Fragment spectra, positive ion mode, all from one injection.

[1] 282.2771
strong (>30%): 247.2411 [C18H31+] 265.2517 [C18H33O+] 282.2780 [C18H36NO+ precursor]
medium (5-30%): 95.0849 [C7H11+] 97.1006 [C7H13+] 100.0751 [C5H10NO+] 109.1007 [C8H13+] 111.0799 [C7H11O+] 111.1163 [C8H15+] 114.0908 [C6H12NO+] 121.1007 [C9H13+] 125.0956 [C8H13O+] 128.1065 [C7H14NO+] 135.1163 [C10H15+] 142.1222 [C8H16NO+] 149.1320 [C11H17+] 156.1378 [C9H18NO+] 163.1476 177.1631
weak (<5%): 97.0642 [C6H9O+] 123.1163 [C9H15+] 139.1113 [C9H15O+] 153.1270 [C10H17O+] 170.1534 [C10H20NO+] 184.1689 [C11H22NO+] 191.1790 198.1848 [C12H24NO+] 212.2002 [C13H26NO+]
Interpretation: A weak lead: FA 18:1 amide, C18H35NO, [M+H]+. RT 51.7 min.

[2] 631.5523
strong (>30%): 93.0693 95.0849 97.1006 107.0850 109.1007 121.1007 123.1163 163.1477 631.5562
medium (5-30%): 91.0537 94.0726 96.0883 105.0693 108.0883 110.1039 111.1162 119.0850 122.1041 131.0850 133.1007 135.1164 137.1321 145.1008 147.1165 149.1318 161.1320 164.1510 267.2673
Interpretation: By mass alone: 163.1477 C12H19+, 161.1320 C12H17+, 149.1318 C11H17+, 147.1165 C11H15+, 145.1008 C11H13+, 137.1321 C10H17+, 135.1164 C10H15+, 133.1007 C10H13+, 131.0850 C10H11+, 123.1163 C9H15+, 121.1007 C9H13+, 119.0850 C9H11+, 111.1162 C8H15+, 109.1007 C8H13+, 107.0850 C8H11+, 105.0693 C8H9+, 97.1006 C7H13+, 95.0849 C7H11+, 93.0693 C7H9+, 91.0537 C7H7+. Commonly read as 91.0537 (benzyl or tropylium), though other structures fit. Formula candidates: C43H71N2O+ 0.27. RT 51.8 min.

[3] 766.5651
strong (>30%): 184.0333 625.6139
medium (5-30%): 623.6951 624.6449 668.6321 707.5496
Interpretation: Ion formula probably C44H81NO7P+. Some main peaks are unassigned, so the spectrum may be mixed. RT 52.0 min.

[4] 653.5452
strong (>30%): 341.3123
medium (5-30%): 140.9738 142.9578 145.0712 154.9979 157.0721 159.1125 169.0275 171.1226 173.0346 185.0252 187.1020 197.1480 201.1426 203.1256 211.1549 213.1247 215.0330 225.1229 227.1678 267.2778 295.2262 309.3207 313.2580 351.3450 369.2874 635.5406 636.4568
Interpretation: Ion formula C43H73O4+; adduct and structure open. A better scan would help confirm this. Some main peaks are unassigned, so the spectrum may be mixed. RT 52.1 min.

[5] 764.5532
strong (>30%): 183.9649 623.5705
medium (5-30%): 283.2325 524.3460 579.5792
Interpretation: Ion formula probably C44H79NO7P+. This ion alone may not settle the call. RT 52.3 min.

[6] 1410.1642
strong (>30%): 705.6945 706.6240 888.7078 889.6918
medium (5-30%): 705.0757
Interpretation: Ion formula probably C78H163N4O12P2+. This ion alone may not settle the call. Some main peaks are unassigned, so the spectrum may be mixed. RT 52.4 min.

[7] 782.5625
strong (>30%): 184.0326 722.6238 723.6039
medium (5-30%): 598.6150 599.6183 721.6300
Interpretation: Ion formula probably C44H81NO8P+. A better scan would help confirm this. RT 52.5 min.

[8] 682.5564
strong (>30%): 264.2677 [C18H34N+]
medium (5-30%): 252.2679 [C17H34N+] 282.2780 [C18H36NO+]
weak (<5%): 265.2712
Interpretation: Likely the lipid HexCer 34:1;O2 (C40H77NO8, [M+H-H2O]+). RT 52.5 min.

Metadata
Sample origin: Homo sapiens
Mass spectrometer: LTQ Orbitrap Velos
Method: lipidomics, positive mode
Treatment: MERS-CoV expressing RFP infection
Time: 7 hours
Material: Calu-3 2B4 cells
Dataset: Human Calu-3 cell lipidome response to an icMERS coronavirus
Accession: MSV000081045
